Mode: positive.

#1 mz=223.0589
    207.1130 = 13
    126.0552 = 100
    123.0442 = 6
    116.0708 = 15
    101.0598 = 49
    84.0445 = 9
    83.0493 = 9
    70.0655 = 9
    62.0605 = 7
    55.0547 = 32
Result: Fragments with one fitting formula: 123.0442 C7H7O2+, 116.0708 C5H10NO2+, 101.0598 C5H9O2+, 84.0445 C4H6NO+, 83.0493 C5H7O+, 70.0655 C4H8N+, 62.0605 C2H8NO+, 55.0547 C4H7+. No formula scored well. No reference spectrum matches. RT = 43 s

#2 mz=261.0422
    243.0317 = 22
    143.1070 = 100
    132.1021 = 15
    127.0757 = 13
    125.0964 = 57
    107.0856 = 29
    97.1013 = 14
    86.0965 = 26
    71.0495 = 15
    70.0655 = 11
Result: Mass differences fit H2O to 243.0317. Fragments with one fitting formula: 127.0757 C7H11O2+, 125.0964 C8H13O+, 107.0856 C8H11+, 71.0495 C4H7O+. No formula scored well. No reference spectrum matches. RT = 56 s

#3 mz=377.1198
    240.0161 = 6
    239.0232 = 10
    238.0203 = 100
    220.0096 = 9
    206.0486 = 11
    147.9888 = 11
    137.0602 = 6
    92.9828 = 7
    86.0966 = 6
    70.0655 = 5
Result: Fragments with one fitting formula: 137.0602 C8H9O2+, 86.0966 C5H12N+, 70.0655 C4H8N+. Tentative formulas, best first: C15H25N2O5S2+ (score 0.13, explains 66%). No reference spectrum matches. RT = 72 s

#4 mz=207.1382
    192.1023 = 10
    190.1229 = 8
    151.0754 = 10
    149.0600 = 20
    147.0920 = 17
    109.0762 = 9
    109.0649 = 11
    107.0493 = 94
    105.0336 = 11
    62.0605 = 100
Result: Ion formula probably C13H19O2+. Confidence 0.63. RT = 74 s.
Peak assignments: 151.0754: C9H11O2+ loss of C4H8 | 149.0600: C9H9O2+ loss of C4H10 | 109.0649: C7H9O+ loss of C6H10O | 107.0493: C7H7O+ | 105.0336: C7H5O+

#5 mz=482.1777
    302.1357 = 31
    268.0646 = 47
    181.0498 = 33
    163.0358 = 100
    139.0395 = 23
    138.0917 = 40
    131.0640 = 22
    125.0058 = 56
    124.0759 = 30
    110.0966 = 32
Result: Fragments with one fitting formula: 139.0395 C7H7O3+, 138.0917 C8H12NO+, 124.0759 C7H10NO+, 110.0966 C7H12N+. Tentative formulas, best first: C22H32N3O5S2+ (score 0.39, explains 95%). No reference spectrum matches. RT = 84 s

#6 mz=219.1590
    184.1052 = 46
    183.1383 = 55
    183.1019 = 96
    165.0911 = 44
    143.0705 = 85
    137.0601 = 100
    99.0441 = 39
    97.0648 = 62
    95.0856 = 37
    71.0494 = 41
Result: C11H23O4+; most likely C11H22O4 as [M+H]+. No structure assigned. Confidence 0.89. RT = 140 s.
Peak assignments: 183.1383: C11H19O2+ loss of 2 H2O | 99.0441: C5H7O2+ | 97.0648: C6H9O+ | 95.0856: C7H11+ | 71.0494: C4H7O+

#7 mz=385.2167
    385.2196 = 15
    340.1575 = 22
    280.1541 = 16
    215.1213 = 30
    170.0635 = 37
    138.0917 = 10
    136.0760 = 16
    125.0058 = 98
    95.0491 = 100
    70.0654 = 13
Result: Tentative formulas, best first: C19H33N2O4S+ (score 0.55, explains 94%). If right, neutral C19H32N2O4S, [M+H]+. Under C19H33N2O4S+: peaks explained: 340.1575 C17H26NO4S+, 280.1541 C15H22NO4+, 215.1213 C10H19N2OS+, 170.0635 C8H12NOS+, 138.0917 C8H12NO+, 136.0760 C8H10NO+, 125.0058 C6H5OS+, 95.0491 C6H7O+, 70.0654 C4H8N+. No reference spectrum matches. RT = 157 s

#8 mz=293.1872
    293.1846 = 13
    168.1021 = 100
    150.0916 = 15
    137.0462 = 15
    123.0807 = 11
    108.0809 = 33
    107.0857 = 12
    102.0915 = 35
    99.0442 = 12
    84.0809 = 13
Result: Tentative formulas, best first: C16H25N2O3+ (score 0.60, explains 91%). If right, neutral C16H24N2O3, [M+H]+. Under C16H25N2O3+: peaks explained: 168.1021 C9H14NO2+, 150.0916 C9H12NO+, 123.0807 C8H11O+, 108.0809 C7H10N+, 107.0857 C8H11+, 102.0915 C5H12NO+, 99.0442 C5H7O2+, 84.0809 C5H10N+. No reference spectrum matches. RT = 168 s

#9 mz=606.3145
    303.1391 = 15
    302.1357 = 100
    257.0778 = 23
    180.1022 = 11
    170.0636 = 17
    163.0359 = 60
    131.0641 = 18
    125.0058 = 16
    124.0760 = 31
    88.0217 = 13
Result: Fragments with one fitting formula: 124.0760 C7H10NO+. No formula scored well. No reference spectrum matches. RT = 176 s

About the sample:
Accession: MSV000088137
